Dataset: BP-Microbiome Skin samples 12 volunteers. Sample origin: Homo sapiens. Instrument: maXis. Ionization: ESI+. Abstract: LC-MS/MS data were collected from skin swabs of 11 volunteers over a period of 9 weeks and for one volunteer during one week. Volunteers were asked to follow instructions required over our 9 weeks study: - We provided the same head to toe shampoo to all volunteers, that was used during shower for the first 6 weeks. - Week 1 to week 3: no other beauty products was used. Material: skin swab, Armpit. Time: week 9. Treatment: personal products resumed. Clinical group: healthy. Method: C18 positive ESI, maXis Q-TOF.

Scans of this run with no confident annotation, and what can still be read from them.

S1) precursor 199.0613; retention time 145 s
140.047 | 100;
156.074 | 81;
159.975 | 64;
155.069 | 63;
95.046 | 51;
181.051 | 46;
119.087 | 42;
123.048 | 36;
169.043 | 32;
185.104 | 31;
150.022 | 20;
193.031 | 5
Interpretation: Tentatively Syringic acid, COc1cc(C(=O)O)cc(OC)c1O or a related isomer (C9H10O5, [M+H]+).

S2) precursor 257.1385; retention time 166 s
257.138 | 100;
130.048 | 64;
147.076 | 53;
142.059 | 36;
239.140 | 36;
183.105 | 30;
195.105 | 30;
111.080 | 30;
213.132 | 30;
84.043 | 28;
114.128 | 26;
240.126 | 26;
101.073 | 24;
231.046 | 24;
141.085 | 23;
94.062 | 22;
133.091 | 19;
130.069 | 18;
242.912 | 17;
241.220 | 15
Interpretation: Neutral losses: C6H10O4 to 111.080. Small ions: 114.128 C7H16N+.

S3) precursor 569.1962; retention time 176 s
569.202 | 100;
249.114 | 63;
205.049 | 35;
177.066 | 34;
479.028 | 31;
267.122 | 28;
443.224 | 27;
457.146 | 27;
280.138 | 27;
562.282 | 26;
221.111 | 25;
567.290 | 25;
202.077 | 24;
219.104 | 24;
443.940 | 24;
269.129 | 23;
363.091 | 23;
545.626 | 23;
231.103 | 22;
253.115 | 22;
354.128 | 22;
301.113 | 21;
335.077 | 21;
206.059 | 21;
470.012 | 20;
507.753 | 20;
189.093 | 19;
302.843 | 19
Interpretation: Ranked ion formulas (unconfirmed): C18H38N2O16P+, score 0.08.

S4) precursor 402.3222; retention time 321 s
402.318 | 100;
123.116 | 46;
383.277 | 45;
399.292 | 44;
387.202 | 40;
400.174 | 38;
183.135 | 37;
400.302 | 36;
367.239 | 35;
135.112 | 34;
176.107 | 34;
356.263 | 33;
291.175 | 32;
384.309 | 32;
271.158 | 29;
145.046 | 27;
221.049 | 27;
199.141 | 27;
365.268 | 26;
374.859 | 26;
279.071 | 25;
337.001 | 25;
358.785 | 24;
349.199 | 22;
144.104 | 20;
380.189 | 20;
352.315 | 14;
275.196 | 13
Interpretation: Neutral losses: H2O to 384.309. Small ions: 135.112 C5H15N2O2+.

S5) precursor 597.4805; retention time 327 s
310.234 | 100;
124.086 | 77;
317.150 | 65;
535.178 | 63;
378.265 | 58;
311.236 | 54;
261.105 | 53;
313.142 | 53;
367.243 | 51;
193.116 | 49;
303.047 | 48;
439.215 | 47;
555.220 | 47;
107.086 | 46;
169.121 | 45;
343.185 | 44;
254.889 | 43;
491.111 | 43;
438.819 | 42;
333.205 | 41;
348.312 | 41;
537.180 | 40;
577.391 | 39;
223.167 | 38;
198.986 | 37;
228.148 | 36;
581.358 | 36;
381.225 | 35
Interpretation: Best ion formula, uncertain: C32H66N2NaO6+. Another ion of the same compound would help confirm this.

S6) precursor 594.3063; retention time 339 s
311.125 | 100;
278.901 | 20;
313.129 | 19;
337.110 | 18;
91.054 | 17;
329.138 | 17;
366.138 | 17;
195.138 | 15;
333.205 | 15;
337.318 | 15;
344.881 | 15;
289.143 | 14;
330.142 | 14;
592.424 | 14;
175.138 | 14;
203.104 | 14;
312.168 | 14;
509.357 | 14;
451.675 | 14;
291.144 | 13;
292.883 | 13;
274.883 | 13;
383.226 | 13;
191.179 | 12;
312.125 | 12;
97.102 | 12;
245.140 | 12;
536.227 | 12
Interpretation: Small ions: 97.102 C7H13+, 91.054 C7H7+.

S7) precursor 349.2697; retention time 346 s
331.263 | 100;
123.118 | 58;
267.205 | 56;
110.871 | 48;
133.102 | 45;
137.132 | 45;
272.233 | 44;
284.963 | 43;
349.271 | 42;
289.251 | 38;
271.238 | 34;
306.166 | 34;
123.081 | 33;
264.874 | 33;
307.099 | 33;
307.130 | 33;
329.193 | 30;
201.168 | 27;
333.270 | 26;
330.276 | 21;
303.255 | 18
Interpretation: Best ion formula, uncertain: C20H38NaO3+. Another ion of the same compound would help confirm this.

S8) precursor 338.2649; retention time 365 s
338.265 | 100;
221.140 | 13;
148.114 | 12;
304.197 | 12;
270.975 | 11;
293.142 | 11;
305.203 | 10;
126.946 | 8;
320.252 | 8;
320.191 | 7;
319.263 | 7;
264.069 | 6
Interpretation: Best ion formula, uncertain: C18H37NNaO3+. Another ion of the same compound would help confirm this.
